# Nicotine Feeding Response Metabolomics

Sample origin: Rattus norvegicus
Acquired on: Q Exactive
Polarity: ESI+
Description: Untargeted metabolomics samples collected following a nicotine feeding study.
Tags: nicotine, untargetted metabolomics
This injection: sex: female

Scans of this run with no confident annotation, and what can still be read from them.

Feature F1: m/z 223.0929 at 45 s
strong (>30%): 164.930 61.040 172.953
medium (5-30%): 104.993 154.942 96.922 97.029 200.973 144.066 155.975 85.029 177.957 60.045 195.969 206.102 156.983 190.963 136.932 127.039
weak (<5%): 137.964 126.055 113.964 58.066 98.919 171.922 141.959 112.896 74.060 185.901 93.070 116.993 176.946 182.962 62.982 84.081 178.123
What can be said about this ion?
Likely formula C7H14N2O6 ([M+H]+, ion C7H15N2O6+). Some main peaks are unassigned, so the spectrum may be mixed.

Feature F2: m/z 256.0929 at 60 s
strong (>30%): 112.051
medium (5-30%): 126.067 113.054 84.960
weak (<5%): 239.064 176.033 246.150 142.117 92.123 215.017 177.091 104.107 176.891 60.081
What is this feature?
Candidate ion formulas, none certain: C10H14N3O5+ (44% of fragment height). If right, neutral C10H13N3O5, [M+H]+. If C10H14N3O5+: assigned ions: 126.067 C5H8N3O+, 112.051 C4H6N3O+. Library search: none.

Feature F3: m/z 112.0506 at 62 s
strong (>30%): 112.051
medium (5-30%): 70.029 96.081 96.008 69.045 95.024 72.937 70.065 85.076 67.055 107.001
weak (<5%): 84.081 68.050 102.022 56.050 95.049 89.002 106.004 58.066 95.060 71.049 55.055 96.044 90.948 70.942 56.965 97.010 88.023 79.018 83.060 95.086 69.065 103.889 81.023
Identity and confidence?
Likely formula C4H5N3O ([M+H]+, ion C4H6N3O+).

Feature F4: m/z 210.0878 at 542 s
strong (>30%): 168.077 [C7H10N3O2+ loss of C2H2O]
medium (5-30%): 150.066 [C7H8N3O+ loss of C2H4O2] 165.114 124.087 [C6H10N3+ loss of C3H2O3] 163.098 122.072 [C6H8N3+ loss of C3H4O3] 110.071 [C5H8N3+ loss of C4H4O3] 83.060 [C4H7N2+ loss of C5H5NO3] 98.071 [C4H8N3+ loss of C5H4O3] 169.080 111.092 [C6H11N2+ loss of C3HNO3] 171.067 81.045 [C4H5N2+ loss of C5H7NO3] 97.076 [C5H9N2+ loss of C4H3NO3] 59.061 [C2H7N2+ loss of C7H5NO3] 56.050 [C3H6N+ loss of C6H6N2O3] 164.082 [C8H10N3O+ loss of CH2O2]
weak (<5%): 151.112 90.977 112.087 [C5H10N3+ loss of C4H2O3] 70.066 [C4H8N+ loss of C5H4N2O3] 109.101 109.065 [C7H9O+ loss of C2H3N3O2] 140.082 [C6H10N3O+ loss of C3H2O2] 152.119 133.102 85.076 95.060 193.923 138.103 111.079 126.103 85.040 150.103 125.083 135.081
Identity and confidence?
Best ion formula, uncertain: C9H12N3O3+.
